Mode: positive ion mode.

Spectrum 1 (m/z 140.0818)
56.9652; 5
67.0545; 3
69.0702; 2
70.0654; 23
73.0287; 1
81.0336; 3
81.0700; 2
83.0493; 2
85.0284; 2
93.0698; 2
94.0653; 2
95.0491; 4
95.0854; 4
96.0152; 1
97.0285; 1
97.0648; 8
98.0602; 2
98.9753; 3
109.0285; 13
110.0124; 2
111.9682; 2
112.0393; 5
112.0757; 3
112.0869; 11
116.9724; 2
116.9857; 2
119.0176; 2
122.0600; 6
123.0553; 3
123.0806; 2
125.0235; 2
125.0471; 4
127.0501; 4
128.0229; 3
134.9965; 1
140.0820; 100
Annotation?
Likely formula C6H9N3O ([M+H]+, ion C6H10N3O+). Elutes at 25 s.

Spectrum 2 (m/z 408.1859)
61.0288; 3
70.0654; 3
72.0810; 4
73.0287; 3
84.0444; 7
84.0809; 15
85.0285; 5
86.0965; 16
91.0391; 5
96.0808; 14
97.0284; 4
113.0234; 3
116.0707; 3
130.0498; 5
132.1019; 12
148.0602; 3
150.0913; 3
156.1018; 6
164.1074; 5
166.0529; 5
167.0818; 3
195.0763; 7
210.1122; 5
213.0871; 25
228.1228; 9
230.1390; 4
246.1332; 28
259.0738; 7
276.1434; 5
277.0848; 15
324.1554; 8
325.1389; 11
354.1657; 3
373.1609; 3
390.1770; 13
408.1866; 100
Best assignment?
Tentative composition C17H30NO10+. Elutes at 21 s.
Peak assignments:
  61.0288: C2H5O2+
  70.0654: C4H8N+
  72.0810: C4H10N+
  73.0287: C3H5O2+
  84.0444: C4H6NO+
  84.0809: C5H10N+
  85.0285: C4H5O2+
  86.0965: C5H12N+
  91.0391: C3H7O3+
  96.0808: C6H10N+
  97.0284: C5H5O2+
  113.0234: C5H5O3+
  116.0707: C5H10NO2+
  130.0498: C5H8NO3+
  132.1019: C6H14NO2+
  148.0602: C5H10NO4+
  150.0913: C9H12NO+
  156.1018: C8H14NO2+
  164.1074: C10H14NO+
  210.1122: C11H16NO3+
  228.1228: C11H18NO4+
  230.1390: C11H20NO4+
  246.1332: C11H20NO5+
  276.1434: C12H22NO6+
  390.1770: C17H28NO9+ (loss of H2O)
  408.1866: precursor
Chance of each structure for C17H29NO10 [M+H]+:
  CCC(C)(C#N)C1OC(COC2OC(CO)C(O)C(O)C2O)C(O)C(O)C1O, p=0.05
  CCCCN1C(=O)C2C(O)C(OC3OC(CO)C(O)C(O)C3O)C(CO)OC21, p=0.05
  something else, p=0.90

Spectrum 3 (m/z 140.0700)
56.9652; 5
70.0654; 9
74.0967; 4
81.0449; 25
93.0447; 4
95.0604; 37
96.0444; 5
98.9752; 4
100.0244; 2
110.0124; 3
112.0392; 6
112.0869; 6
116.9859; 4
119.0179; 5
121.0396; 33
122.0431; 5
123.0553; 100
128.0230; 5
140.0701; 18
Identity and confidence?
Ion formula C7H10NO2+; adduct and structure open. A better scan would help confirm this. Some main peaks are unassigned, so the spectrum may be mixed. Elutes at 18 s.

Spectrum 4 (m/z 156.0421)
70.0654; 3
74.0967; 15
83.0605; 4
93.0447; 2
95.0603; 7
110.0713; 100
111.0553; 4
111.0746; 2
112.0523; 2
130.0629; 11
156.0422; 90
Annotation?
Tentative composition C3H11NO4P+. A better scan would help confirm this. Some main peaks are unassigned, so the spectrum may be mixed. Elutes at 15 s.

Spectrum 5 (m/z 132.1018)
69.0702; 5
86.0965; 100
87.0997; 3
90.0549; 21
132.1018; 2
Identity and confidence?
[M+H]+ of C6H13NO2; a weak lead is Leucine, CC(C)CC(N)C(=O)O or something close to it. Likely class: Carboxylic acids and derivatives. Elutes at 19 s.
Peak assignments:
  69.0702: C5H9+ (loss of CH5NO2)
  86.0965: C5H12N+ (loss of CH2O2)
  90.0549: C3H8NO2+ (loss of C3H6)
  132.1018: precursor
Chance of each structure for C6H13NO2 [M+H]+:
  Leucine, CC(C)CC(N)C(=O)O, p=0.55
  Isoleucine, CCC(C)C(N)C(=O)O, p=0.06
  something else, p=0.39

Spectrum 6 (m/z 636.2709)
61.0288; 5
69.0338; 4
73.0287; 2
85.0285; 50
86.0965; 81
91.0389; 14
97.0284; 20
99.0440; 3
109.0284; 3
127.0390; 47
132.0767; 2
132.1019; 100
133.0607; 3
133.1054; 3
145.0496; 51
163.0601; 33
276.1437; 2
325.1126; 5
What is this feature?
Small ions: 163.0601 C6H11O5+, 145.0496 C6H9O4+, 132.1019 C6H14NO2+, 127.0390 C6H7O3+, 97.0284 C5H5O2+, 91.0389 C3H7O3+, 86.0965 C5H12N+, 85.0285 C4H5O2+, 61.0288 C2H5O2+. Often a marker: 163.0601 (hexose oxonium), 86.0965 (leucine or isoleucine immonium); isomers are possible. Elutes at 20 s.

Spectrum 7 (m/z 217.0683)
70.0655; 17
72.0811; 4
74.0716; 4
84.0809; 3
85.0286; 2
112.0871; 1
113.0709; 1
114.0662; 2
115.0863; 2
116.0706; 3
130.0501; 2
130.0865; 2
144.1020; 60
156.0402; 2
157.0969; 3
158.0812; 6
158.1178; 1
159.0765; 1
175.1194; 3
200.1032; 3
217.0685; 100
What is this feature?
Small ions: 74.0716 C2H8N3+, 70.0655 C4H8N+. Often a marker: 70.0655 (proline immonium); isomers are possible. Elutes at 17 s.

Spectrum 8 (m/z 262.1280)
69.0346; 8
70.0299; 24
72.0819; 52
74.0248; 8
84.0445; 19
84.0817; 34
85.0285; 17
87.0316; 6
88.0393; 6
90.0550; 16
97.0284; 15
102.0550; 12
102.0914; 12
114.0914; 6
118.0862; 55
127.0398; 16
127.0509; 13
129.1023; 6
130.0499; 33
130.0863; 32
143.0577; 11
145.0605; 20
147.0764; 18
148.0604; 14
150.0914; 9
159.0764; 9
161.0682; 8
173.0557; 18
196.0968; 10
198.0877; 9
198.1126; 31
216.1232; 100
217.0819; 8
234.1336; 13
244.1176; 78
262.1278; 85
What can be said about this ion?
Ion formula C11H20NO6+; adduct and structure open. Likely class: Carboxylic acids and derivatives. A better scan would help confirm this. Elutes at 19 s.
Peak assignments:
  84.0445: C4H6NO+
  84.0817: C5H10N+
  85.0285: C4H5O2+
  88.0393: C3H6NO2+
  90.0550: C3H8NO2+
  97.0284: C5H5O2+
  102.0550: C4H8NO2+
  102.0914: C5H12NO+
  114.0914: C6H12NO+
  118.0862: C5H12NO2+
  127.0398: C6H7O3+
  130.0499: C5H8NO3+
  130.0863: C6H12NO2+
  148.0604: C5H10NO4+
  150.0914: C9H12NO+
  196.0968: C10H14NO3+ (loss of CH6O3)
  198.1126: C10H16NO3+ (loss of CH2O2 + H2O)
  216.1232: C10H18NO4+ (loss of CH2O2)
  234.1336: C10H20NO5+ (loss of CO)
  244.1176: C11H18NO5+ (loss of H2O)
  262.1278: precursor

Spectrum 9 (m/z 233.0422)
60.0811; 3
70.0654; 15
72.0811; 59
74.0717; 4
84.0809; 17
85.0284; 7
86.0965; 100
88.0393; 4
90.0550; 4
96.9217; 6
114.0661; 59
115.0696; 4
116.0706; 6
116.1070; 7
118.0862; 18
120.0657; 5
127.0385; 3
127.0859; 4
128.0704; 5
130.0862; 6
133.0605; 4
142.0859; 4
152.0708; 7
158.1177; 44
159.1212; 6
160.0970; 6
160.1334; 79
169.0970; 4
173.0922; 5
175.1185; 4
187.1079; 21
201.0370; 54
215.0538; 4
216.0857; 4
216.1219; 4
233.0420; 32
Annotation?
Small ions: 116.0706 C5H10NO2+, 114.0661 C4H8N3O+, 85.0284 C4H5O2+, 84.0809 C5H10N+, 72.0811 C4H10N+, 70.0654 C4H8N+. Often a marker: 84.0809 (lysine or pipecolate immonium), 70.0654 (proline immonium); isomers are possible. Elutes at 16 s.

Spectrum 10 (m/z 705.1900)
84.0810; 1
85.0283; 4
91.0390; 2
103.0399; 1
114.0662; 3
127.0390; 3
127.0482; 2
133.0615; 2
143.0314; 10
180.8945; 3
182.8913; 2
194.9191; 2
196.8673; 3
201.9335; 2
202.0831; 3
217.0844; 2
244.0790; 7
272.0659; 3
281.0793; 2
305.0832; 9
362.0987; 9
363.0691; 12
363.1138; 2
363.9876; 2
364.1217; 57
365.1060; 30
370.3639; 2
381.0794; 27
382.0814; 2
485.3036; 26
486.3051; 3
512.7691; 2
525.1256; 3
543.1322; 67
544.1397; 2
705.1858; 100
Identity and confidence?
Small ions: 127.0390 C6H7O3+, 85.0283 C4H5O2+. Elutes at 18 s.

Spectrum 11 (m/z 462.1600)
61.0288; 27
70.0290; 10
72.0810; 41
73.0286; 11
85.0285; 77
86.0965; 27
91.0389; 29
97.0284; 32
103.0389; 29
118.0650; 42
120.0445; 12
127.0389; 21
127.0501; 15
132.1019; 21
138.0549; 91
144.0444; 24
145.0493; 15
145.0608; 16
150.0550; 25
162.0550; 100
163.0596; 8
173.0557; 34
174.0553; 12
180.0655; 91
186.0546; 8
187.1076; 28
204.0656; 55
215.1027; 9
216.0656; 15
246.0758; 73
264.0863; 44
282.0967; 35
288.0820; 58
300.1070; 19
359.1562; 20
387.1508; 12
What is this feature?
[M+H]+ of C19H27NO12; a weak lead is O=C(O)c1ccc(NC2OC(CO)C(OC3OC(CO)C(O)C(O)C3O)C(O)C2O)cc1 or something close to it. Elutes at 25 s.
Peak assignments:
  61.0288: C2H5O2+
  70.0290: C3H4NO+
  72.0810: C4H10N+
  73.0286: C3H5O2+
  85.0285: C4H5O2+
  86.0965: C5H12N+
  91.0389: C3H7O3+
  97.0284: C5H5O2+
  103.0389: C4H7O3+
  118.0650: C8H8N+
  120.0445: C7H6NO+
  127.0389: C6H7O3+
  132.1019: C6H14NO2+
  138.0549: C7H8NO2+
  144.0444: C9H6NO+
  145.0493: C6H9O4+
  150.0550: C8H8NO2+
  162.0550: C9H8NO2+
  174.0553: C10H8NO2+
  180.0655: C9H10NO3+
  186.0546: C11H8NO2+
  204.0656: C11H10NO3+
  216.0656: C12H10NO3+
  246.0758: C13H12NO4+
  264.0863: C13H14NO5+
  282.0967: C13H16NO6+
  300.1070: C13H18NO7+
  359.1562: C16H25NO8+•
Chance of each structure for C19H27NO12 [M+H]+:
  O=C(O)c1ccc(NC2OC(CO)C(OC3OC(CO)C(O)C(O)C3O)C(O)C2O)cc1, p=0.35
  O=C(O)c1ccc(NC2OC(CO)C(O)C(O)C2OC2OC(CO)C(O)C(O)C2O)cc1 (in silico), p=0.04
  O=C(O)c1ccccc1NC1OC(CO)C(OC2OC(CO)C(O)C(O)C2O)C(O)C1O, p=0.04
  something else, p=0.57

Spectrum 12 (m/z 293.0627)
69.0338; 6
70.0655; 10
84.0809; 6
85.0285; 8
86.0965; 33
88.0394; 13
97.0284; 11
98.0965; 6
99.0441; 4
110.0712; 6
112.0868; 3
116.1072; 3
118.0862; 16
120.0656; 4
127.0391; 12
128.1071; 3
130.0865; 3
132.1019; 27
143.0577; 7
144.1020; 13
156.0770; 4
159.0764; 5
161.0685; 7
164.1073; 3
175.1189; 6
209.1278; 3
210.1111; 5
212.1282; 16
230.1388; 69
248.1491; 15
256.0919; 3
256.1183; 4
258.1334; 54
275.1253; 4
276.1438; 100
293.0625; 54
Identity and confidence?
Small ions: 144.1020 C7H14NO2+, 132.1019 C6H14NO2+, 127.0391 C6H7O3+, 118.0862 C5H12NO2+, 110.0712 C5H8N3+, 97.0284 C5H5O2+, 88.0394 C3H6NO2+, 86.0965 C5H12N+, 85.0285 C4H5O2+, 84.0809 C5H10N+, 70.0655 C4H8N+, 69.0338 C4H5O+. Often a marker: 86.0965 (leucine or isoleucine immonium); isomers are possible. Elutes at 17 s.

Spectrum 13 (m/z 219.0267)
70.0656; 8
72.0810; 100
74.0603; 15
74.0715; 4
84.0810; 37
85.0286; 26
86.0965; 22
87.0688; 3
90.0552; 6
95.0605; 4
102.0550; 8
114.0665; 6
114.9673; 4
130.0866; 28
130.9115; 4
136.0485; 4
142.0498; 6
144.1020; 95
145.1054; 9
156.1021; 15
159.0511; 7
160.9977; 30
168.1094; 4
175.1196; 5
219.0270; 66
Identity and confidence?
Small ions: 142.0498 C6H8NO3+, 114.0665 C4H8N3O+, 102.0550 C4H8NO2+, 90.0552 C3H8NO2+, 85.0286 C4H5O2+, 74.0603 C3H8NO+, 70.0656 C4H8N+. Elutes at 16 s.

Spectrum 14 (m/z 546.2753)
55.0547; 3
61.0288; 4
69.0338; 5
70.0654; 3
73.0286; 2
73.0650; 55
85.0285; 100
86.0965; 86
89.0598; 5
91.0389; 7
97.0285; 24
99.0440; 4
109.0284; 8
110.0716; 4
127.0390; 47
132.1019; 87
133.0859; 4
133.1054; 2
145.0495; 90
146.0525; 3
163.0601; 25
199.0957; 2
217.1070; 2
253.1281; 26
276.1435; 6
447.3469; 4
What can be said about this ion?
Small ions: 163.0601 C6H11O5+, 145.0495 C6H9O4+, 132.1019 C6H14NO2+, 127.0390 C6H7O3+, 109.0284 C6H5O2+, 97.0285 C5H5O2+, 91.0389 C3H7O3+, 86.0965 C5H12N+, 85.0285 C4H5O2+, 73.0650 C4H9O+, 69.0338 C4H5O+. Often a marker: 163.0601 (hexose oxonium), 86.0965 (leucine or isoleucine immonium); isomers are possible. Elutes at 24 s.

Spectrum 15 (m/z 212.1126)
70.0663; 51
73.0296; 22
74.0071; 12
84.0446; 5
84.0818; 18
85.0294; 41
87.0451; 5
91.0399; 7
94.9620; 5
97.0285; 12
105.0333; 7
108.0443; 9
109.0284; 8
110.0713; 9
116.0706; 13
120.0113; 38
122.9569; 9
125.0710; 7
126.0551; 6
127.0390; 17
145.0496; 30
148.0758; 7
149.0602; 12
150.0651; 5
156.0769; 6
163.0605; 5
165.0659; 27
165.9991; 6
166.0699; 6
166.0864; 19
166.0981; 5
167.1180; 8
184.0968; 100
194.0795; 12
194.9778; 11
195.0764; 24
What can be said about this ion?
Ion formula C7H18NO6+; adduct and structure open. A better scan would help confirm this. Elutes at 21 s.

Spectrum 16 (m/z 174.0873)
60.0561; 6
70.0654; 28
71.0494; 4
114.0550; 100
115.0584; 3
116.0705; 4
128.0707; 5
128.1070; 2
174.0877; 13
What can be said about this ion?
Tentatively 2-oxoarginine, N=C(N)NCCCC(=O)C(=O)O (C6H11N3O3, [M+H]+). Likely class: Carboxylic acids and derivatives. Elutes at 19 s.
Peak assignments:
  70.0654: C4H8N+
  114.0550: C5H8NO2+ (loss of CH4N2O)
  174.0877: precursor
Chance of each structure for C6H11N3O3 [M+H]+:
  2-oxoarginine, N=C(N)NCCCC(=O)C(=O)O, p=0.70
  something else, p=0.30

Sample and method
Source given for the study: environmental samples
Mass spectrometer: Q Exactive
Preparation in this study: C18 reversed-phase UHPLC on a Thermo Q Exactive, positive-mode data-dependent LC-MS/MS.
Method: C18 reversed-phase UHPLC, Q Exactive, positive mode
Study: EMP 500 Metabolomics
Accession: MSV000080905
